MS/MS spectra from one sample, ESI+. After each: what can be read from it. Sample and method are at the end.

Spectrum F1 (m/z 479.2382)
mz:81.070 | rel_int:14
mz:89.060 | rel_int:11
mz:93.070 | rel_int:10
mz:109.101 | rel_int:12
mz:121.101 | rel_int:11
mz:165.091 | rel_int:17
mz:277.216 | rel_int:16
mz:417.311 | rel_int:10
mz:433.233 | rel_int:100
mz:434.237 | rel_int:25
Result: Candidate ion formulas, none certain: C24H35N2O8+ (89% of fragment height). The first would be C24H34N2O8 as [M+H]+. Under C24H35N2O8+: fragments: 433.233 C23H33N2O6+, 277.216 C18H29O2+, 165.091 C10H13O2+, 121.101 C9H13+, 109.101 C8H13+, 93.070 C7H9+, 89.060 C4H9O2+, 81.070 C6H9+. Losses from the precursor: CH2O2 to 433.233. Elutes at 289 s.

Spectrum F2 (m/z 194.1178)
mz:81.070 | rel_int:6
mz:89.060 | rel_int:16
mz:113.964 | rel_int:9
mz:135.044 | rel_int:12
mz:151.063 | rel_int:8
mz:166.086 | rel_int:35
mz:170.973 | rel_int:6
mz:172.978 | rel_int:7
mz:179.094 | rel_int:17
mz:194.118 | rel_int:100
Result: C11H16NO2+; most likely C11H15NO2 as [M+H]+. No structure assigned. Elutes at 280 s.
Annotated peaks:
- 194.118 = precursor
- 179.094 = C10H13NO2+•
- 166.086 = C9H12NO2+ (loss of C2H4)
- 151.063 = C8H9NO2+•
- 135.044 = C8H7O2+ (loss of C3H9N)
- 81.070 = C6H9+
Possible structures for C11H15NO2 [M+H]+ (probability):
- 0.19 Ethyl 4-(dimethylamino)benzoate, CCOC(=O)c1ccc(N(C)C)cc1
- 0.03 ethyl 1-azaspiro[4.4]nona-1,8-diene-2-carboxylate, CCOC(=O)C1=NC2(C=CCC2)CC1
- 0.78 something else

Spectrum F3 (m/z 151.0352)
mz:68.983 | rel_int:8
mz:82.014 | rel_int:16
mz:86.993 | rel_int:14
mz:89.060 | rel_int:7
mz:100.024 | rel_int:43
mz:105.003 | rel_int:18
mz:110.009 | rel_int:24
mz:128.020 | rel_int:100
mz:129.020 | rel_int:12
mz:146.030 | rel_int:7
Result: Likely magnesium adduct ion: MgC5H7N2O2+. Elutes at 292 s.

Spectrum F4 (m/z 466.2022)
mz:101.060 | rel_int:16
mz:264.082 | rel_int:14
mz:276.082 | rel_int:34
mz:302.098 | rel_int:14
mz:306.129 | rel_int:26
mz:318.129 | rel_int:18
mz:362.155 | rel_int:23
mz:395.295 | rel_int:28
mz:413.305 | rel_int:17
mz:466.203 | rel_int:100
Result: C27H29FNO5+; most likely C27H28FNO5 as [M+H]+. No structure assigned. Elutes at 283 s.
Annotated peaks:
- 466.203 = precursor
- 306.129 = C20H17FNO+
- 302.098 = C20H13FNO+
- 276.082 = C18H11FNO+
- 264.082 = C17H11FNO+
- 101.060 = C5H9O2+
Possible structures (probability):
- 0.08 CC(C)c1c2c(c(-c3ccc(F)cc3)n1CCC(O)CC(O)CC(=O)O)-c1ccccc1C2=O as [M+H]+ (in silico)
- 0.07 CC(C)c1c(C(=O)O)c(-c2ccccc2)c(-c2ccc(F)cc2)n1CCC(O)CC(O)CC(=O)O as [M+H-H2O]+
- 0.03 CC(C)c1c(C(=O)O)c(-c2ccccc2)c(-c2ccc(F)cc2)n1CCC1CC(O)CC(=O)O1 as [M+H]+
- 0.82 something else

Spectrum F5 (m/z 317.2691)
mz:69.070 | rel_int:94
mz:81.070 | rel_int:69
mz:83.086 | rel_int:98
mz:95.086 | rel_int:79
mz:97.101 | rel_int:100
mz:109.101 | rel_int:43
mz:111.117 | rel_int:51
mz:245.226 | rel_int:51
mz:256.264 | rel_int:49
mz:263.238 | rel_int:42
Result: [M+H]+ of C18H36O4; probably 9,10-Dihydroxystearic acid, CCCCCCCCC(O)C(O)CCCCCCCC(=O)O or a near isomer. Likely class: Fatty Acyls. Elutes at 278 s.
Annotated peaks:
- 263.238 = C18H31O+ (loss of 3 H2O)
- 245.226 = C18H29+ (loss of H8O4)
- 111.117 = C8H15+
- 109.101 = C8H13+
- 97.101 = C7H13+
- 95.086 = C7H11+
- 83.086 = C6H11+
- 81.070 = C6H9+
- 69.070 = C5H9+

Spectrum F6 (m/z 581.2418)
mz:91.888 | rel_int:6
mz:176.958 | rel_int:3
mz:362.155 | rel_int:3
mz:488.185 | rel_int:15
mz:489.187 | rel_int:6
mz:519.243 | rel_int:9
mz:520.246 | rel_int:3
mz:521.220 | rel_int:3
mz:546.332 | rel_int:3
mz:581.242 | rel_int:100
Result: C33H35FN2NaO5+; most likely C33H35FN2O5 as [M+Na]+. No structure assigned. Likely class: Pyrroles. Elutes at 290 s.
Annotated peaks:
- 581.242 = precursor
- 521.220 = C31H31FN2NaO3+ (loss of C2H4O2)
- 519.243 = C32H33FN2NaO2+ (loss of CH2O3)
Possible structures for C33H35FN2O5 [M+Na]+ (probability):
- 0.14 CC(C)n1c(CCC(O)CC(O)CC(=O)O)c(-c2ccc(F)cc2)c(-c2ccccc2)c1C(=O)Nc1ccccc1
- 0.86 something else

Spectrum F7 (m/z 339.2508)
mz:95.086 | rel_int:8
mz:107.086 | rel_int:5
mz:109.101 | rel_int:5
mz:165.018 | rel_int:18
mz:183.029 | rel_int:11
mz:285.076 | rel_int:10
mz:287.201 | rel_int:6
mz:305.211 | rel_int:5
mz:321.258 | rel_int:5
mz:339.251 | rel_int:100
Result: C18H36NaO4+; most likely C18H36O4 as [M+Na]+. No structure assigned. Likely class: Fatty Acyls. Another ion of the same compound would help confirm this. Elutes at 278 s.
Annotated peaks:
- 339.251 = precursor
- 109.101 = C8H13+
- 107.086 = C8H11+
- 95.086 = C7H11+

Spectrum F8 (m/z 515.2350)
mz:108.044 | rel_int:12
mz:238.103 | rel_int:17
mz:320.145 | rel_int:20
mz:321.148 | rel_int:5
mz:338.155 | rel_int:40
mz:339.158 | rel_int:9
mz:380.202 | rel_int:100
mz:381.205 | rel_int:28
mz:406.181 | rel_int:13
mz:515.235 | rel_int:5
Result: C31H32FN2O4+; most likely C31H31FN2O4 as [M+H]+. No structure assigned. Elutes at 283 s.
Annotated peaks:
- 515.235 = precursor
- 238.103 = C16H13FN+
- 108.044 = C6H6NO+
Possible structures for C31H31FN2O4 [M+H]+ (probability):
- 0.16 CC(C)c1c(C(=O)Nc2ccc(O)cc2)c(-c2ccccc2)c(-c2ccc(F)cc2)n1CCCCC(=O)O (in silico)
- 0.84 something else

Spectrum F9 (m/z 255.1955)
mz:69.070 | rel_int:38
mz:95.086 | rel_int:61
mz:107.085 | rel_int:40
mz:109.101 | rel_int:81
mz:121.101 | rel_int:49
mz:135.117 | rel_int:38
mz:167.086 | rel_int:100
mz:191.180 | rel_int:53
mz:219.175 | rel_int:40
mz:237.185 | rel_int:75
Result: C15H27O3+; most likely C15H26O3 as [M+H]+. No structure assigned. Elutes at 274 s.
Annotated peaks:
- 237.185 = C15H25O2+ (loss of H2O)
- 219.175 = C15H23O+ (loss of 2 H2O)
- 191.180 = C14H23+ (loss of CH2O2 + H2O)
- 135.117 = C10H15+
- 121.101 = C9H13+
- 109.101 = C8H13+
- 107.085 = C8H11+
- 95.086 = C7H11+
- 69.070 = C5H9+

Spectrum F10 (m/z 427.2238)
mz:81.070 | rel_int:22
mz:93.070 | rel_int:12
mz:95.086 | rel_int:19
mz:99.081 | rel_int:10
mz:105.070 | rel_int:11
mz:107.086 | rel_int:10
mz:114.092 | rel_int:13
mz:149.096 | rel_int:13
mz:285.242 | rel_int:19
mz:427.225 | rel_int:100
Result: Best ion formula, uncertain: C24H36KO4+. Elutes at 287 s.
Annotated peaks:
- 427.225 = precursor
- 285.242 = C17H33O3+
- 149.096 = C10H13O+
- 107.086 = C8H11+
- 105.070 = C8H9+
- 99.081 = C6H11O+
- 95.086 = C7H11+
- 93.070 = C7H9+
- 81.070 = C6H9+

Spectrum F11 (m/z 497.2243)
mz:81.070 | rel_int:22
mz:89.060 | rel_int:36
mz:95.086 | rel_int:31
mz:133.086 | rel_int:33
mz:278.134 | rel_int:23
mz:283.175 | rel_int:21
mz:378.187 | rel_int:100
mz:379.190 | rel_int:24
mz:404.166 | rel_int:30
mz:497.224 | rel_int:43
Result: Candidate ion formulas, none certain: C22H33N4O9+ (90% of fragment height). Low-mass fragments fit 133.086 C6H13O3+, 95.086 C7H11+, 89.060 C4H9O2+, 81.070 C6H9+. Elutes at 292 s.

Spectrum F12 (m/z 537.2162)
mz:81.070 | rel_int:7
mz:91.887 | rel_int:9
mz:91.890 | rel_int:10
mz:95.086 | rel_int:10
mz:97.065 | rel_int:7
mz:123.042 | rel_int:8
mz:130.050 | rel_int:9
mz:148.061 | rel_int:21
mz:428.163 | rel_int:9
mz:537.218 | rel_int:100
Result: Low-mass fragments fit 148.061 C5H10NO4+, 130.050 C5H8NO3+, 97.065 C6H9O+, 95.086 C7H11+, 81.070 C6H9+. Elutes at 284 s.

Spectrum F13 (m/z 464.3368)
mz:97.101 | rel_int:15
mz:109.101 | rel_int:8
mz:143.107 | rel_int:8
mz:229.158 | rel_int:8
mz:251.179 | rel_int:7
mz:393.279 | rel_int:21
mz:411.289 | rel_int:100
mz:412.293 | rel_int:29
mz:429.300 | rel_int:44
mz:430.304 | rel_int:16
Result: C27H46NO5+; most likely C27H42O5 as [M+NH4]+. No structure assigned. Likely class: Steroids and steroid derivatives. Elutes at 290 s.
Annotated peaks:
- 429.300 = C27H41O4+ (loss of H2O + NH3)
- 411.289 = C27H39O3+ (loss of 2 H2O + NH3)
- 393.279 = C27H37O2+ (loss of H9NO3)
- 251.179 = C19H23+
- 229.158 = C16H21O+
- 143.107 = C8H15O2+
- 109.101 = C8H13+
- 97.101 = C7H13+

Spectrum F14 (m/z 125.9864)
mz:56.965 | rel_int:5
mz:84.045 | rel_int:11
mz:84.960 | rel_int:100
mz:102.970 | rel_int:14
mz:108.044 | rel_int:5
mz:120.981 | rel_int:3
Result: Likely calcium adduct ion: CaC3H4NO2+. Elutes at 273 s.

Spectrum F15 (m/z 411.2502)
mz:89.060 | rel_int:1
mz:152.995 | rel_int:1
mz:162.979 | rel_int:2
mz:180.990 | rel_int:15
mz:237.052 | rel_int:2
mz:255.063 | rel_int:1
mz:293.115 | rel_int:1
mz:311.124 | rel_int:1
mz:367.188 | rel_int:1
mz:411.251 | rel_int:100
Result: C24H36NaO4+; most likely C24H36O4 as [M+Na]+. No structure assigned. Another ion of the same compound would help confirm this. Elutes at 287 s.
Annotated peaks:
- 411.251 = precursor
- 367.188 = C21H28NaO4+ (loss of C3H8)
- 255.063 = C13H12NaO4+

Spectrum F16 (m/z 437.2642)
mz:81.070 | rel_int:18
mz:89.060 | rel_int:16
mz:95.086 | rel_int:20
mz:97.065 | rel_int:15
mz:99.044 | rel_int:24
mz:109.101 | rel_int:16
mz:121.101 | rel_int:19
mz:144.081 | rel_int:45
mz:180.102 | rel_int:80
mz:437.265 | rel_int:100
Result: Candidate ion formulas, none certain: C23H37N2O6+ (87% of fragment height). Low-mass fragments fit 144.081 C10H10N+, 121.101 C9H13+, 109.101 C8H13+, 99.044 C5H7O2+, 97.065 C6H9O+, 95.086 C7H11+, 89.060 C4H9O2+, 81.070 C6H9+. Elutes at 278 s.

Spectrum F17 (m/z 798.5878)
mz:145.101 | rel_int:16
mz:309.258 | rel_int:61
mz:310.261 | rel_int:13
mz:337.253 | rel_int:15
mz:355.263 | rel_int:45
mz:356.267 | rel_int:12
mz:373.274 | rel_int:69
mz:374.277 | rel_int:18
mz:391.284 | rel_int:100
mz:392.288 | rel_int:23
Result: [2M+NH4]+ of C24H38O4; probably 12-Ketolithocholic acid, CC(CCC(=O)O)C1CCC2C3CCC4CC(O)CCC4(C)C3CC(=O)C12C or a near isomer. Likely class: Steroids and steroid derivatives. Another ion of the same compound would help confirm this. Elutes at 281 s.
Annotated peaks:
- 391.284 = C24H39O4+
- 373.274 = C24H37O3+
- 355.263 = C24H35O2+
- 337.253 = C24H33O+
- 309.258 = C23H33+
- 145.101 = C11H13+

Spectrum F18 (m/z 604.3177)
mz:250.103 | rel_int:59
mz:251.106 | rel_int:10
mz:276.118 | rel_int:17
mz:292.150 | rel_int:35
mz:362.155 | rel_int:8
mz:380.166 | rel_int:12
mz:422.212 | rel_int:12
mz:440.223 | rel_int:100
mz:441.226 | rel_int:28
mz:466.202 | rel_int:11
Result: C35H43FN3O5+; most likely C35H39FN2O5 as [M+NH4]+. No structure assigned. Likely class: Pyrroles. Elutes at 290 s.
Annotated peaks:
- 466.202 = C27H29FNO5+
- 362.155 = C23H21FNO2+
- 292.150 = C20H19FN+
- 276.118 = C19H15FN+
- 250.103 = C17H13FN+
Possible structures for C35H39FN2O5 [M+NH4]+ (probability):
- 0.13 CCOC(=O)CC(O)CC(O)CCn1c(-c2ccc(F)cc2)c(-c2ccccc2)c(C(=O)Nc2ccccc2)c1C(C)C
- 0.87 something else

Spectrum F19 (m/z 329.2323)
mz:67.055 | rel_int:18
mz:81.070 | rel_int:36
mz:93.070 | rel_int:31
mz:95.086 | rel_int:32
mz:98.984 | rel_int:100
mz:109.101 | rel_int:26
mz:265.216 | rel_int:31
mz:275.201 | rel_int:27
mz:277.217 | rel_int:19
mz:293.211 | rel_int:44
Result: Ion formula C18H33O5+; adduct and structure open. Elutes at 274 s.
Annotated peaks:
- 293.211 = C18H29O3+ (loss of 2 H2O)
- 275.201 = C18H27O2+ (loss of 3 H2O)
- 265.216 = C17H29O2+ (loss of CH2O2 + H2O)
- 109.101 = C8H13+
- 95.086 = C7H11+
- 93.070 = C7H9+
- 81.070 = C6H9+
- 67.055 = C5H7+

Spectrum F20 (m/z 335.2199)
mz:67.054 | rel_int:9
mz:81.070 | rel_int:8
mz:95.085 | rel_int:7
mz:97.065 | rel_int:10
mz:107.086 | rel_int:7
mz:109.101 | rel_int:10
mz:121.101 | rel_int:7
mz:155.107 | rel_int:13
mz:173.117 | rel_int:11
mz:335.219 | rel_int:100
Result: Best ion formula, uncertain: C18H32NaO4+. This scan alone may not settle the call. Elutes at 273 s.
Annotated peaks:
- 335.219 = precursor
- 173.117 = C9H17O3+
- 155.107 = C9H15O2+
- 121.101 = C9H13+
- 109.101 = C8H13+
- 107.086 = C8H11+
- 97.065 = C6H9O+
- 95.085 = C7H11+
- 81.070 = C6H9+
- 67.054 = C5H7+

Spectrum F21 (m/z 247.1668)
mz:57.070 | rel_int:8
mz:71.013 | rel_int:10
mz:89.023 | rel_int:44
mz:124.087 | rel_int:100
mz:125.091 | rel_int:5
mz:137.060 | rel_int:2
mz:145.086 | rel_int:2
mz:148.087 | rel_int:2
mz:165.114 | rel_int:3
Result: Ion formula C14H24NaO2+; adduct and structure open. Another ion of the same compound would help confirm this. Elutes at 274 s.

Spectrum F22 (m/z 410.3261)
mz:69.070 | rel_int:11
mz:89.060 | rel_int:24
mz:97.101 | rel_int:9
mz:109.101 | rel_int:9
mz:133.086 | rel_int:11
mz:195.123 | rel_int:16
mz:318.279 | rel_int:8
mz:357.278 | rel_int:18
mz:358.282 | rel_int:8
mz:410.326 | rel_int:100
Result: Best ion formula, uncertain: C24H44NO4+. Elutes at 275 s.
Annotated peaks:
- 410.326 = precursor
- 357.278 = C24H37O2+ (loss of 2 H2O + NH3)
- 318.279 = C21H36NO+ (loss of C3H8O3)
- 109.101 = C8H13+
- 97.101 = C7H13+
- 69.070 = C5H9+

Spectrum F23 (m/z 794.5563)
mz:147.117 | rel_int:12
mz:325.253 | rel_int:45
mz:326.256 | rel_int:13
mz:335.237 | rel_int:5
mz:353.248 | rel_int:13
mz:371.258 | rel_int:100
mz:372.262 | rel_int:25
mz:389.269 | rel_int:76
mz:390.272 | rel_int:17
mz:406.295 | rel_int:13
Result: Tentatively 3,12-Diketocholanic acid, CC(CCC(=O)O)C1CCC2C3CCC4CC(=O)CCC4(C)C3CC(=O)C12C (C24H36O4, [2M+NH4]+). Likely class: Steroids and steroid derivatives. Another ion of the same compound would help confirm this. Elutes at 288 s.
Annotated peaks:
- 406.295 = C24H40NO4+
- 389.269 = C24H37O4+
- 371.258 = C24H35O3+
- 353.248 = C24H33O2+
- 335.237 = C24H31O+
- 325.253 = C23H33O+
- 147.117 = C11H15+

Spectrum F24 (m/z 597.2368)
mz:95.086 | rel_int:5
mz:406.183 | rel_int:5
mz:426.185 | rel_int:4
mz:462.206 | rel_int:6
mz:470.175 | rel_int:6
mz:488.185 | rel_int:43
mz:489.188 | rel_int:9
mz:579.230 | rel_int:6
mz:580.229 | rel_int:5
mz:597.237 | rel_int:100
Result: Ion formula C33H35FN2NaO6+; adduct and structure open. Likely class: Pyrroles. Another ion of the same compound would help confirm this. Elutes at 283 s.
Annotated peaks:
- 597.237 = precursor
- 406.183 = C25H25FNO3+
- 95.086 = C7H11+

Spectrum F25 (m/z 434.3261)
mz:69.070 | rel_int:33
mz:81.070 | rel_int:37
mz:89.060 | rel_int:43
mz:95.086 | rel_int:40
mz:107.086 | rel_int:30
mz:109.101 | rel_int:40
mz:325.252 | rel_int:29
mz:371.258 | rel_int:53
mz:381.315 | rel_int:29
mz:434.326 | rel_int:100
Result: Best ion formula, uncertain: C26H44NO4+. Elutes at 285 s.
Annotated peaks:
- 434.326 = precursor
- 371.258 = C24H35O3+ (loss of C2H9NO)
- 325.252 = C23H33O+
- 109.101 = C8H13+
- 107.086 = C8H11+
- 95.086 = C7H11+
- 81.070 = C6H9+
- 69.070 = C5H9+

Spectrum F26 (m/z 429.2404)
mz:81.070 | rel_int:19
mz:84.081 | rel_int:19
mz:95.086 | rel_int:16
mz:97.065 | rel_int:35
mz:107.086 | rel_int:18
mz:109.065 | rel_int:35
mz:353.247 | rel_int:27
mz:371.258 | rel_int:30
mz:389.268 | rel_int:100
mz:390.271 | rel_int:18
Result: Low-mass fragments fit 109.065 C7H9O+, 107.086 C8H11+, 97.065 C6H9O+, 95.086 C7H11+, 84.081 C5H10N+, 81.070 C6H9+. Elutes at 272 s.

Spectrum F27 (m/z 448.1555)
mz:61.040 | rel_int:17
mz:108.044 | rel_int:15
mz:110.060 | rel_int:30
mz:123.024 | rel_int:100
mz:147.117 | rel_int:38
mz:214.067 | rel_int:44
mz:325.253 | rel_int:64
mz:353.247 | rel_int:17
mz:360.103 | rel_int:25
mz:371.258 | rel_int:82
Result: Low-mass fragments fit 147.117 C11H15+, 110.060 C6H8NO+, 108.044 C6H6NO+. Elutes at 285 s.

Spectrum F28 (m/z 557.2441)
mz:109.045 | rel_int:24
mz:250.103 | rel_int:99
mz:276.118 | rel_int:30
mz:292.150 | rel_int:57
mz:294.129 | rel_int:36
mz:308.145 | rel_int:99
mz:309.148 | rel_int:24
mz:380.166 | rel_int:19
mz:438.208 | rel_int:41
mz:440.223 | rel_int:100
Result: C33H34FN2O5+; most likely C33H33FN2O5 as [M+H]+. No structure assigned. Likely class: Pyrroles. Elutes at 288 s.
Annotated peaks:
- 292.150 = C20H19FN+
- 276.118 = C19H15FN+
- 250.103 = C17H13FN+
- 109.045 = C7H6F+

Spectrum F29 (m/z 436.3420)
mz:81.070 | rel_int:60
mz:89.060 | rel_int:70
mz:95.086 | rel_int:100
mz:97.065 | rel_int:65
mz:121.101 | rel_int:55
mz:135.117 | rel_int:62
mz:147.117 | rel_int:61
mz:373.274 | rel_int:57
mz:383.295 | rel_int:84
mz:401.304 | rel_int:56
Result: C26H46NO4+; most likely C26H42O4 as [M+NH4]+. No structure assigned. Elutes at 271 s.
Annotated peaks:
- 401.304 = C26H41O3+ (loss of H2O + NH3)
- 383.295 = C26H39O2+ (loss of 2 H2O + NH3)
- 373.274 = C24H37O3+ (loss of C2H9NO)
- 147.117 = C11H15+
- 135.117 = C10H15+
- 121.101 = C9H13+
- 97.065 = C6H9O+
- 95.086 = C7H11+
- 81.070 = C6H9+

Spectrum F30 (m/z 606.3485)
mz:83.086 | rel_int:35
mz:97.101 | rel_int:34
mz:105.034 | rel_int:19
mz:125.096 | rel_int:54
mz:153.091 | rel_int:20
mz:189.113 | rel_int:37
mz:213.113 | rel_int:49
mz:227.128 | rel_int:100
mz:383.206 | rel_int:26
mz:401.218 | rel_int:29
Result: Best ion formula, uncertain: C29H52NO12+. Elutes at 278 s.
Annotated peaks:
- 401.218 = C20H33O8+
- 383.206 = C20H31O7+
- 227.128 = C12H19O4+
- 213.113 = C11H17O4+
- 189.113 = C9H17O4+
- 153.091 = C9H13O2+
- 125.096 = C8H13O+
- 105.034 = C7H5O+
- 97.101 = C7H13+
- 83.086 = C6H11+

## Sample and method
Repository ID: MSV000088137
